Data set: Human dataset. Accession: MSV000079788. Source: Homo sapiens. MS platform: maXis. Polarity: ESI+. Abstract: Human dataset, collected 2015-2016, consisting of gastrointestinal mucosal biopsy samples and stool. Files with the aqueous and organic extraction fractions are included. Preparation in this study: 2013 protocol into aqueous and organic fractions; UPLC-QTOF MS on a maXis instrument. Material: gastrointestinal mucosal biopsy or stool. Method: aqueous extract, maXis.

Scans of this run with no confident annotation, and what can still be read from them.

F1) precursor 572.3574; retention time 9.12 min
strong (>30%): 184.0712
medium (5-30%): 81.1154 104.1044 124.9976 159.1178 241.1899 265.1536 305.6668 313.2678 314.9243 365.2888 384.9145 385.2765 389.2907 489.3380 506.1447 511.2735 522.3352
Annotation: By mass alone: 159.1178 C12H15+. No confident formula. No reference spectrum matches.

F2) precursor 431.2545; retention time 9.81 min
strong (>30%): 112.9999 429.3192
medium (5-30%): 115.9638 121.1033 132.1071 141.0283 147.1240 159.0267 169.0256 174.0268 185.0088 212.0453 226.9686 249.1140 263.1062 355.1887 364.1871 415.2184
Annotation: By mass alone: 147.1240 C5H15N4O+. No confident formula. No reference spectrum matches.

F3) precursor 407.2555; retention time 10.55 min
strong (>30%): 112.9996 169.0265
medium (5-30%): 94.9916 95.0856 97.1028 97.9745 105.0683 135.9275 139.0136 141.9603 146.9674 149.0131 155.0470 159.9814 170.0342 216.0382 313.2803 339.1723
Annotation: By mass alone: 139.0136 C5H3N2O3+, 95.0856 C7H11+. No confident formula. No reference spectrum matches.

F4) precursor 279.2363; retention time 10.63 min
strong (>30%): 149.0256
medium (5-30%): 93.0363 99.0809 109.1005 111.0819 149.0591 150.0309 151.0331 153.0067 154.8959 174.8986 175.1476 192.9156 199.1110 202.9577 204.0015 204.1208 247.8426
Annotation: No confident formula. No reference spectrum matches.

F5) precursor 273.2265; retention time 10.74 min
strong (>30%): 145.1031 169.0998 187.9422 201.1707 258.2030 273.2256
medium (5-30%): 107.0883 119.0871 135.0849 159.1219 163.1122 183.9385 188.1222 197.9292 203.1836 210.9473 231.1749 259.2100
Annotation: No confident formula. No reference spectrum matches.

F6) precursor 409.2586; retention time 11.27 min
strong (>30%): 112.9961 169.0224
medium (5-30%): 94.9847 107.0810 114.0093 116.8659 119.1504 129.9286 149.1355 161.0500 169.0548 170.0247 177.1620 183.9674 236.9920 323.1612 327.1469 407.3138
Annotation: By mass alone: 107.0810 C3H11N2O2+. No confident formula. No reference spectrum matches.

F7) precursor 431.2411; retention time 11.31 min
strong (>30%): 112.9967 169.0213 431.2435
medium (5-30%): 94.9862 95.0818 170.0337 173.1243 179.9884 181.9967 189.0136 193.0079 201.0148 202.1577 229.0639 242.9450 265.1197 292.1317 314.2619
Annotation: No confident formula. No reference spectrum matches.

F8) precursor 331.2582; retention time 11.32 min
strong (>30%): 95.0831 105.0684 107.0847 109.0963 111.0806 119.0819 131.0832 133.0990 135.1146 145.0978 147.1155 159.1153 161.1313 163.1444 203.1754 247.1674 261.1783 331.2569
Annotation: By mass alone: 163.1444 C7H19N2O2+, 111.0806 C7H11O+. No confident formula. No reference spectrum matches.

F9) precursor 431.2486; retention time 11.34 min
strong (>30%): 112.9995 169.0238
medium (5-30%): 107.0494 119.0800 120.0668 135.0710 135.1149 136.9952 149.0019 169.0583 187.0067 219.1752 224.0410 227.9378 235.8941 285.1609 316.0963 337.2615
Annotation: By mass alone: 169.0238 C6H5N2O4+, 107.0494 C7H7O+. No confident formula. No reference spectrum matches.

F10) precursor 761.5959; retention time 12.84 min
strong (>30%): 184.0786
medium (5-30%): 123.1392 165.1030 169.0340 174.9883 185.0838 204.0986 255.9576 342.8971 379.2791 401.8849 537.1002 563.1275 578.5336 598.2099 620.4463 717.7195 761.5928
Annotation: Best ion formula, uncertain: C45H82N2O5P+. Some main peaks are unassigned, so the spectrum may be mixed.

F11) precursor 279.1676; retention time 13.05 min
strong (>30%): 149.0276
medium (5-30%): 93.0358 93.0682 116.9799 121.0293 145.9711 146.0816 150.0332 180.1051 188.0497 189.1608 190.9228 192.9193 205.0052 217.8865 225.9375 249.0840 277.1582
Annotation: By mass alone: 146.0816 C6H12NO3+. No confident formula. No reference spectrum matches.

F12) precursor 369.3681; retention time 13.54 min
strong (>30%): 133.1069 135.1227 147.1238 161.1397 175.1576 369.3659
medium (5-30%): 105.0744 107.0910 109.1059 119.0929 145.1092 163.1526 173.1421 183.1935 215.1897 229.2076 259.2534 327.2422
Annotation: By mass alone: 161.1397 C6H17N4O+, 147.1238 C5H15N4O+. No confident formula. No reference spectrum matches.

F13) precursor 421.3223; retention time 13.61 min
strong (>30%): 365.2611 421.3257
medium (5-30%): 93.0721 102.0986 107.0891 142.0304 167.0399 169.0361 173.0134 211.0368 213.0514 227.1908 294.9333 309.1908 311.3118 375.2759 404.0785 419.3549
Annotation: Precursor loses C4H8 to 365.2611. No confident formula. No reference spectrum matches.

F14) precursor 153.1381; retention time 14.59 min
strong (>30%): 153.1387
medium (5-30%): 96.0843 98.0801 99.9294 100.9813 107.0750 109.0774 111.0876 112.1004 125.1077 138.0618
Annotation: Ion formula C9H17N2+; adduct and structure open.

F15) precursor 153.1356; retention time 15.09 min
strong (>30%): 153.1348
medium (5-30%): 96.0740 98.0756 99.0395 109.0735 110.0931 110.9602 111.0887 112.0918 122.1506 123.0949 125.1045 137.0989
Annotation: Precursor loses C2H4 to 125.1045, C3H6 to 111.0887. No confident formula. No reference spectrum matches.
